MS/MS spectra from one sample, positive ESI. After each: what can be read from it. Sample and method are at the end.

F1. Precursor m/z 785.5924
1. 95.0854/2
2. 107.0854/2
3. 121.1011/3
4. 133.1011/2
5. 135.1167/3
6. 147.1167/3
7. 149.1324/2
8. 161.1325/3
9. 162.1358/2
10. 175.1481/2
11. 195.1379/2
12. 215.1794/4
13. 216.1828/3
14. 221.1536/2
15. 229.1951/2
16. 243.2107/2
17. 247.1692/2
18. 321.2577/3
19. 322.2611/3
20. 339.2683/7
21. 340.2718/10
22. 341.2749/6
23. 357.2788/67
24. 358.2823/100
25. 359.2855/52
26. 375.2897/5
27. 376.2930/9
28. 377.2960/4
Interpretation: Ion formula C48H81O8+; adduct and structure open. Some main peaks are unassigned, so the spectrum may be mixed. Retention time: 14.5 min.

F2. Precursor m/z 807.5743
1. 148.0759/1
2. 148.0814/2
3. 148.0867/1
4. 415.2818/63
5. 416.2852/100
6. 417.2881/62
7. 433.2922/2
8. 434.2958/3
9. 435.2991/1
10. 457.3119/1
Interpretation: Best ion formula, uncertain: C48H80NaO8+. Retention time: 14.6 min.

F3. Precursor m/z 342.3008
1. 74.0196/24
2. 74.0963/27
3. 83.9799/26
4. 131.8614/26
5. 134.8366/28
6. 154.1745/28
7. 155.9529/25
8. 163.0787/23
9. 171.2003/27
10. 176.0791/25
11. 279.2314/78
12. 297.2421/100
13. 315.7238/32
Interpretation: Best ion formula, uncertain: C20H40NO3+. Retention time: 14.7 min.

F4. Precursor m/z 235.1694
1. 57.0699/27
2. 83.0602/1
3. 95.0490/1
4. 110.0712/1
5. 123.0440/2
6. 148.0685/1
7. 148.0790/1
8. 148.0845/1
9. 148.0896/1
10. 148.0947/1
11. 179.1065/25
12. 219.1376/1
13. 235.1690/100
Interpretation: Likely 3,5-Ditert-butyl-4-hydroxybenzaldehyde, CC(C)(C)c1cc(C=O)cc(C(C)(C)C)c1O (C15H22O2, [M+H]+). Confidence 0.88. Retention time: 14.8 min.
Peak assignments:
  57.0699 C4H9+ (*C(C)(C)C)
  95.0490 C6H7O+
  123.0440 C7H7O2+
  179.1065 C11H15O2+ (*c1cc(C=O)cc(C(C)(C)C)c1O)
  235.1690 precursor
Structure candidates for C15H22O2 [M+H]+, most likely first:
  3,5-Ditert-butyl-4-hydroxybenzaldehyde, CC(C)(C)c1cc(C=O)cc(C(C)(C)C)c1O 88%
  3,5-Di-tert-butylsalicylaldehyde, CC(C)(C)c1cc(C=O)c(O)c(C(C)(C)C)c1 6%
  other 6%

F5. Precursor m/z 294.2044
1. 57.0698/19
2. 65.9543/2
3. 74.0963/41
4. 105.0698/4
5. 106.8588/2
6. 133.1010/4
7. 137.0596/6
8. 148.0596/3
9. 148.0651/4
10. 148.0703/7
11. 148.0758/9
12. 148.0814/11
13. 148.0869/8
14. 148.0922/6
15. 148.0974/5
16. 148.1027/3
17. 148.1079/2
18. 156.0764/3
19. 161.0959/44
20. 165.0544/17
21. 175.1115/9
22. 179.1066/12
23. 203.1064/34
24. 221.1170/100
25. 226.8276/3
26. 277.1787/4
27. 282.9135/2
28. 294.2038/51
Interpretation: Ion formula C15H29NNaO3+; adduct and structure open. Another ion of the same compound would help confirm this. Retention time: 14.8 min.

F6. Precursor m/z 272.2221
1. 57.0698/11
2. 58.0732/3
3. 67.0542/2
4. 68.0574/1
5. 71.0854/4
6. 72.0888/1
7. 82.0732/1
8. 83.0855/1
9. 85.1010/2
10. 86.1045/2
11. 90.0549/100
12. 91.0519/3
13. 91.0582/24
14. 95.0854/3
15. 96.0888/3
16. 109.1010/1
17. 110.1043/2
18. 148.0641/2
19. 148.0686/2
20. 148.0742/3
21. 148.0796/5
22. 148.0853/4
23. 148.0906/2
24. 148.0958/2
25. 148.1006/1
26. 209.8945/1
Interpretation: Likely formula C15H29NO3 ([M+H]+, ion C15H30NO3+). Confidence 0.99. Retention time: 14.8 min.
Peak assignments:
  57.0698 C4H9+
  90.0549 C3H8NO2+
Structure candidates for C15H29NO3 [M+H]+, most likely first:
  2-(dodecanoylamino)propanoic acid, CCCCCCCCCCCC(=O)NC(C)C(=O)O 20%
  N-Dodecanoyl-N-methylglycine, CCCCCCCCCCCC(=O)N(C)CC(=O)O 14%
  other 66%

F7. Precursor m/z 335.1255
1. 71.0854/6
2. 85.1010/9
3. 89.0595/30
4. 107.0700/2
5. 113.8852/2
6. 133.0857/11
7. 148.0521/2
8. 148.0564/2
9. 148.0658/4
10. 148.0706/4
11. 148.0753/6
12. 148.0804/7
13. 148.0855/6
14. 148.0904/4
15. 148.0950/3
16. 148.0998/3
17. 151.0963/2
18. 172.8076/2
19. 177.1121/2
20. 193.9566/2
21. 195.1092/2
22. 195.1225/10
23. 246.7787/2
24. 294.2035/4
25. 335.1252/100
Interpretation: By mass alone: 151.0963 C6H15O4+, 133.0857 C6H13O3+, 107.0700 C4H11O3+, 89.0595 C4H9O2+, 85.1010 C6H13+, 71.0854 C5H11+. Retention time: 14.9 min.

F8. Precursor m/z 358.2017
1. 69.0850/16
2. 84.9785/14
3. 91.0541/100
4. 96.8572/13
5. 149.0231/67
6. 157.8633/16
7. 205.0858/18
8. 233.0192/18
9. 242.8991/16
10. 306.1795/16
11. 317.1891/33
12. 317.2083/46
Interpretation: Best ion formula, uncertain: C21H28NO4+. Retention time: 14.9 min.

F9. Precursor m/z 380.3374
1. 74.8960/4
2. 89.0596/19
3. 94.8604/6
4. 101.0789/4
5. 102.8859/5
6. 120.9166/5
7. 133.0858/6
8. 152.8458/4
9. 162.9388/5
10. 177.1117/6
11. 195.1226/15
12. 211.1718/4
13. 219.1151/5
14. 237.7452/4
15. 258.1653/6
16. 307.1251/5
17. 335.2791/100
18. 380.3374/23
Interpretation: [M+NH4]+ of C20H42O5; a weak lead is 3,6,9,12-Tetraoxatetracosan-1-ol, CCCCCCCCCCCCOCCOCCOCCOCCO or something close to it. This scan alone may not settle the call. Confidence 0.56. Retention time: 15.0 min.
Peak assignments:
  195.1226 C8H19O5+
  335.2791 C18H39O5+ (loss of C2H7N)
  380.3374 precursor
Structure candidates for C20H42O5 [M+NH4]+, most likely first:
  3,6,9,12-Tetraoxatetracosan-1-ol, CCCCCCCCCCCCOCCOCCOCCOCCO 56%
  2-[2-[2-[2-(5-methylundecoxy)ethoxy]ethoxy]ethoxy]ethanol, CCCCCCC(C)CCCCOCCOCCOCCOCCO 3%
  other 41%

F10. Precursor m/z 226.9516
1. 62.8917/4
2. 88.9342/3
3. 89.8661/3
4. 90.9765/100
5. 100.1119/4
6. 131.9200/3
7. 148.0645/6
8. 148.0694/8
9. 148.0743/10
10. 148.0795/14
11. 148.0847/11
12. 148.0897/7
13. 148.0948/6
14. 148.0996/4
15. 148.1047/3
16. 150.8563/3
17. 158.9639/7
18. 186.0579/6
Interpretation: Reads as salt cluster ion (C3H3O6Na4+). Confidence 0.97. Retention time: 15.0 min.

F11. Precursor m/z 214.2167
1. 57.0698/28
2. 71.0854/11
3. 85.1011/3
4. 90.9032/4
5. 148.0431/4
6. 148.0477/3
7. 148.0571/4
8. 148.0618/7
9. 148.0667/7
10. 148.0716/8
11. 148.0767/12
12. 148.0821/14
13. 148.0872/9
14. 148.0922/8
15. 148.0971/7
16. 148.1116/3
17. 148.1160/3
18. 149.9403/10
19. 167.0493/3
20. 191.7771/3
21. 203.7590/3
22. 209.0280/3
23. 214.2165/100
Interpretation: Best ion formula, uncertain: C13H28NO+. Retention time: 15.1 min.

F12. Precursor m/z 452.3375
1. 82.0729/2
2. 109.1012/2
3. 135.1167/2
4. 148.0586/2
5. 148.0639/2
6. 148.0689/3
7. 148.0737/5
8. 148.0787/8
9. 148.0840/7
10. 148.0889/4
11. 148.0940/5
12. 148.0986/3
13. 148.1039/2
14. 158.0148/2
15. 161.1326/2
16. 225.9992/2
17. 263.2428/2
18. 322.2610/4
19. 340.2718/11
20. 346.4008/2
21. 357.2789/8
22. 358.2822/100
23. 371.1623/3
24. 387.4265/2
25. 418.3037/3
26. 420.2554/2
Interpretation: Ion formula C26H46NO5+; adduct and structure open. This scan alone may not settle the call. Some main peaks are unassigned, so the spectrum may be mixed. Retention time: 15.1 min.

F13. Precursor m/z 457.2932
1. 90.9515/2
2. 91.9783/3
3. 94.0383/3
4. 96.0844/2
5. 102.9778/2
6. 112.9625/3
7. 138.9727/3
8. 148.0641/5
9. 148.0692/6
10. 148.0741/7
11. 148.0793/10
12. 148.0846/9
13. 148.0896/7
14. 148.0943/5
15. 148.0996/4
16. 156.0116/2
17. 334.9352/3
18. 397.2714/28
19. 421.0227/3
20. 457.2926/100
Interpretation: Ion formula C26H42NaO5+; adduct and structure open. Another ion of the same compound would help confirm this. Retention time: 15.1 min.

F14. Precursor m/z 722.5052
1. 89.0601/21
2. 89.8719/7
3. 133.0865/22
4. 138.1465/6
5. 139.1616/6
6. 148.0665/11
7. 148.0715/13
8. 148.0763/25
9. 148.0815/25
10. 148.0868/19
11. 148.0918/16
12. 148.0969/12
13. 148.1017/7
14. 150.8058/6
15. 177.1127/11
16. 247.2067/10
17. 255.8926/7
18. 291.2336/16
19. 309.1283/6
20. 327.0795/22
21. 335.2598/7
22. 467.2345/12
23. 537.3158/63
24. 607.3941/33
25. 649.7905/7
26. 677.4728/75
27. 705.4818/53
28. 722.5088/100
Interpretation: By mass alone: 89.0601 C4H9O2+. Retention time: 15.2 min.

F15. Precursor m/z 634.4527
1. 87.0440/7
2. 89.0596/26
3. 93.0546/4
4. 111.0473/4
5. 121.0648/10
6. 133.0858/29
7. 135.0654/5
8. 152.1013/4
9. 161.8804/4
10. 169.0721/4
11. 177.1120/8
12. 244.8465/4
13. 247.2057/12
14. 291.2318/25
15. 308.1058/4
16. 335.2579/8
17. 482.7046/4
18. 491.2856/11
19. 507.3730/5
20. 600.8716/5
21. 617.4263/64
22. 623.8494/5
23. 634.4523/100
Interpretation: [M+NH4]+ of C33H60O10; best candidate, uncertain: Nonoxynol-9, CCCCCCCCCc1ccc(OCCOCCOCCOCCOCCOCCOCCOCCOCCO)cc1. Confidence 0.62. Retention time: 15.2 min.
Peak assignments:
  87.0440 C4H7O2+
  89.0596 C4H9O2+
  93.0546 C3H9O3+
  121.0648 C8H9O+
  133.0858 C6H13O3+
  135.0654 C5H11O4+
  177.1120 C8H17O4+
  247.2057 C17H27O+
  291.2318 C19H31O2+
  335.2579 C21H35O3+
  491.2856 C24H43O10+
  617.4263 C33H61O10+ (loss of NH3)
  634.4523 precursor
Structure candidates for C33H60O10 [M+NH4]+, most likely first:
  Nonoxynol-9, CCCCCCCCCc1ccc(OCCOCCOCCOCCOCCOCCOCCOCCOCCO)cc1 62%
  CCC(C)CCC(CC)c1ccc(OCCOCCOCCOCCOCCOCCOCCOCCOCCO)cc1 7%
  CCC(C)CC(C)(CC)c1ccc(OCCOCCOCCOCCOCCOCCOCCOCCOCCO)cc1 6%
  CCCCCCC(C)(C)c1ccc(OCCOCCOCCOCCOCCOCCOCCOCCOCCO)cc1 4%
  other 21%

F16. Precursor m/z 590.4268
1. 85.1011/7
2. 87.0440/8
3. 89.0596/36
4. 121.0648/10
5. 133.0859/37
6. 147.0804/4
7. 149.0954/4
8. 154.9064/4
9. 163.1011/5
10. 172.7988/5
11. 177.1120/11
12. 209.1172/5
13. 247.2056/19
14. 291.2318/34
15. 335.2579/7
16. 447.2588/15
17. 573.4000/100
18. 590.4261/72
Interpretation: [M+NH4]+ of C31H56O9; a weak lead is CCCCCCCCCc1ccc(OCCOCCOCCOCCOCCOCCOCCOCCO)cc1 or something close to it. This scan alone may not settle the call. Confidence 0.52. Retention time: 15.2 min.
Peak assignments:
  85.1011 C6H13+
  87.0440 C4H7O2+
  121.0648 C8H9O+
  147.0804 C10H11O+
  149.0954 C10H13O+
  209.1172 C12H17O3+
  247.2056 C17H27O+
  291.2318 C19H31O2+
  447.2588 C22H39O9+
  573.4000 C31H57O9+ (loss of NH3)
  590.4261 precursor
Structure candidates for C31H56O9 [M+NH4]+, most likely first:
  CCCCCCCCCc1ccc(OCCOCCOCCOCCOCCOCCOCCOCCO)cc1 35%
  CCCCCCC(C)(C)c1ccc(OCCOCCOCCOCCOCCOCCOCCOCCO)cc1 9%
  CCCCC(CCCC)c1ccc(OCCOCCOCCOCCOCCOCCOCCOCCO)cc1 3%
  CCC(C)CCC(CC)c1ccc(OCCOCCOCCOCCOCCOCCOCCOCCO)cc1 3%
  other 50%

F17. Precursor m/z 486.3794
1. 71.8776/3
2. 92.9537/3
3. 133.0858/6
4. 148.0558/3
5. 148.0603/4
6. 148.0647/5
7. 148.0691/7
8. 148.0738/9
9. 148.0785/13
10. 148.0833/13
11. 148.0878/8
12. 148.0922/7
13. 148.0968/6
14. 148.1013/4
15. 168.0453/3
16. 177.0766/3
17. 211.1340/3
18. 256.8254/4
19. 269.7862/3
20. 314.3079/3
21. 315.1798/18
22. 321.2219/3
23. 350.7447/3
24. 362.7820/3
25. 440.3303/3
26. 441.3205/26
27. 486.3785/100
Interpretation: Ion formula C27H52NO6+; adduct and structure open. This scan alone may not settle the call. Retention time: 15.2 min.

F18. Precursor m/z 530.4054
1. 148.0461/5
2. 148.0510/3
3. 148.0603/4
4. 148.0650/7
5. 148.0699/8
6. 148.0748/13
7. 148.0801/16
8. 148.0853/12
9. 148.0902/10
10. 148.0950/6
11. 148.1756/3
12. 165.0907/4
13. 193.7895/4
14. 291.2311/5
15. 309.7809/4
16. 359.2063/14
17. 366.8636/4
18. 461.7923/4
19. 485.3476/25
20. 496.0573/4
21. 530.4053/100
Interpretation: Neutral losses: C2H7N to 485.3476. By mass alone: 165.0907 C10H13O2+. Retention time: 15.2 min.

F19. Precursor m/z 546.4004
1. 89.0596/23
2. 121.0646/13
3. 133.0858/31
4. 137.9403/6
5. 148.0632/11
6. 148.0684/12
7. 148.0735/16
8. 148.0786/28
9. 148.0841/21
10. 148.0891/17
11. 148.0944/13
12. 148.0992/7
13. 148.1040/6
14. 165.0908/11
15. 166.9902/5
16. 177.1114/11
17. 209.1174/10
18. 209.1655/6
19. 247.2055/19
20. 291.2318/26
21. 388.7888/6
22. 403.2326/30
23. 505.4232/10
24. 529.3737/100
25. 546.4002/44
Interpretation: [M+NH4]+ of C29H52O8; best candidate, uncertain: CCCCCCCCCc1ccc(OCCOCCOCCOCCOCCOCCOCCO)cc1. Confidence 0.66. Retention time: 15.2 min.
Peak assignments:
  121.0646 C8H9O+
  165.0908 C10H13O2+
  209.1174 C12H17O3+
  247.2055 C17H27O+
  291.2318 C19H31O2+
  403.2326 C20H35O8+
  529.3737 C29H53O8+ (loss of NH3)
  546.4002 precursor
Structure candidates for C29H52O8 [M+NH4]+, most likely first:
  CCCCCCCCCc1ccc(OCCOCCOCCOCCOCCOCCOCCO)cc1 66%
  other 34%

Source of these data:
Species: Escherichia coli
MS platform: Orbitrap Fusion Lumos
Preparation in this study: Culture extracted with methanol-water (4:1); reverse phase C18 LC-MS/MS, positive electrospray, Orbitrap Fusion Lumos.
Genotype: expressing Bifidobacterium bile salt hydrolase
Material: bacterial culture
Bile acid set: unconjugated (CD)
Method: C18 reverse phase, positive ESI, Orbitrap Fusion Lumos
Strain: BL21(DE3)
Treatment: cholic acid and deoxycholic acid
Extract: methanol-water (4:1)
Dataset: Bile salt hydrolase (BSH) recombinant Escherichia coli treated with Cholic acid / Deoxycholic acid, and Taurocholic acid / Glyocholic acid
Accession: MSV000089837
